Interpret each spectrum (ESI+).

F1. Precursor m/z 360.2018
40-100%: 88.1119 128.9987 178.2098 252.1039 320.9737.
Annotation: Best ion formula, uncertain: C17H30NO7+. Another ion of the same compound would help confirm this. Some main peaks are unassigned, so the spectrum may be mixed. The spectrum may be mixed. Elutes at 482 s. Energy setting: 30.

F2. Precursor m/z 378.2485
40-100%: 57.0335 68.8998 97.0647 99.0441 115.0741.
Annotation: C18H36NO7+; most likely C18H32O7 as [M+NH4]+. No structure assigned. This scan alone may not settle the call. The spectrum may be mixed. Elutes at 483 s. Energy setting: 30.
Fragment ions: m/z 99.0441 C5H7O2+ | m/z 97.0647 C6H9O+ | m/z 57.0335 C3H5O+

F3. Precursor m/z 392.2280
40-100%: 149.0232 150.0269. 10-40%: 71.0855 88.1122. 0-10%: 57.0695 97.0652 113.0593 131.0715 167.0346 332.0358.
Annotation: Best ion formula, uncertain: C18H34NO8+. This spectrum alone may not be enough to confirm it. The spectrum may be mixed. Elutes at 483 s. Energy setting: 30.
Fragment ions: m/z 167.0346 C8H7O4+ | m/z 149.0232 C8H5O3+ | m/z 113.0593 C6H9O2+ | m/z 97.0652 C6H9O+ | m/z 71.0855 C5H11+ | m/z 57.0695 C4H9+

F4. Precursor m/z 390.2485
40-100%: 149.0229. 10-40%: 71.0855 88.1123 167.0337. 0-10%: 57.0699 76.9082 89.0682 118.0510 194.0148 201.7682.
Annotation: Fragments with one fitting formula: 88.1123 C5H14N+, 71.0855 C5H11+, 57.0699 C4H9+. Elutes at 483 s. Energy setting: 30.

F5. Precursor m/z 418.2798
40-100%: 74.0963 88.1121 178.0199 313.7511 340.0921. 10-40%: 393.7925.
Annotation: Best ion formula, uncertain: C21H40NO7+. This scan alone may not settle the call. Some main peaks are unassigned, so the spectrum may be mixed. The spectrum may be mixed. Elutes at 484 s. Energy setting: 30.

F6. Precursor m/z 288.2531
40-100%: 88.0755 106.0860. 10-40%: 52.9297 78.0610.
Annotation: Tentatively Lauryl diethanolamide, CCCCCCCCCCCC(=O)N(CCO)CCO or a related isomer (C16H33NO3, [M+H]+). Likely class: Fatty Acyls. The spectrum may be mixed. Elutes at 484 s. Energy setting: 30.
Candidates for C16H33NO3 [M+H]+, with the chance of each: Lauryl diethanolamide, CCCCCCCCCCCC(=O)N(CCO)CCO, p=0.32 | something else, p=0.68
Fragment ions: m/z 106.0860 C4H12NO2+ | m/z 88.0755 C4H10NO+

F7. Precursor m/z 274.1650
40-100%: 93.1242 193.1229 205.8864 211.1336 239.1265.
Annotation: Composition C13H24NO5+; not identified further. This scan alone may not settle the call. Elutes at 484 s. Energy setting: 30.
Fragment ions: m/z 239.1265 C13H19O4+ (loss of H2O + NH3) | m/z 193.1229 C12H17O2+ (loss of CH7NO3)

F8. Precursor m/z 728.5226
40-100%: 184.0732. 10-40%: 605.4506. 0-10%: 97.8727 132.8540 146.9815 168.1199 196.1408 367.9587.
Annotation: C40H75NO8P+; most likely C40H74NO8P as [M+H]+. No structure assigned. Likely class: Glycerophospholipids. Elutes at 484 s. Energy setting: 30.
Fragment ions: m/z 184.0732 C5H15NO4P+

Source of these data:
Organism: Caenorhabditis elegans
Instrument: Thermo Orbitrap ID-X Tribrid
Genotype: osm-8(dr170) mutant
Method: positive mode lipidomics, C18
Medium: NGM plates with OP50, 51 mM NaCl
Material: whole worms (day 1 adults)
Time: day 1 adult
Run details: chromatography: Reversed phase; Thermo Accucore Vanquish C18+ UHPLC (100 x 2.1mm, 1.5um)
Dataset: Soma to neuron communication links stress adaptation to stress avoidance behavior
